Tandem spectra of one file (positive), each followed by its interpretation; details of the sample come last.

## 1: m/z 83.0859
m=55.0549 h=100 <C4H7+ loss of C2H4>, m=56.0501 h=21, m=80.0717 h=15, m=81.0871 h=15, m=83.0860 h=16 <C6H11+ (precursor)>
What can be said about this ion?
Likely formula C6H12O ([M+H-H2O]+, ion C6H11+). This scan alone may not settle the call. Retention 3.9 min.
Structure candidates for C6H12O [M+H-H2O]+, most likely first: 3-Hexen-1-ol, CCC=CCCO (0.19) | 1-hexen-3-ol, C=CC(O)CCC (0.08) | Cyclohexanol, OC1CCCCC1 (0.05) | 3-Methyl-1-penten-3-ol, C=CC(C)(O)CC (0.03) | something else (0.65)

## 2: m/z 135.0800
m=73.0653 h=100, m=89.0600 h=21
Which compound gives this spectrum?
Composition C9H11O+; not identified further. Retention 3.9 min.

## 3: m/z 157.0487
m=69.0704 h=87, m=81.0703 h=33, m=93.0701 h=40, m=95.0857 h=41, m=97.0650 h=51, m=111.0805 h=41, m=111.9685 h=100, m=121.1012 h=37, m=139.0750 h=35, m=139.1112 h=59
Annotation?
Best ion formula, uncertain: C7H9O4+. This scan alone may not settle the call. Much of the strong signal is not assigned to this ion. Retention 3.9 min.

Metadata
Organisms in the study include: Bacteria, Fungi
Instrument: Q Exactive Plus
Preparation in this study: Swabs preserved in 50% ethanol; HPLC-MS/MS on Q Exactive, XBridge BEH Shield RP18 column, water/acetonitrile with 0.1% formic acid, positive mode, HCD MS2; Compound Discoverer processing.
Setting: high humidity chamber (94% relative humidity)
Material: building material coupon swab
Study: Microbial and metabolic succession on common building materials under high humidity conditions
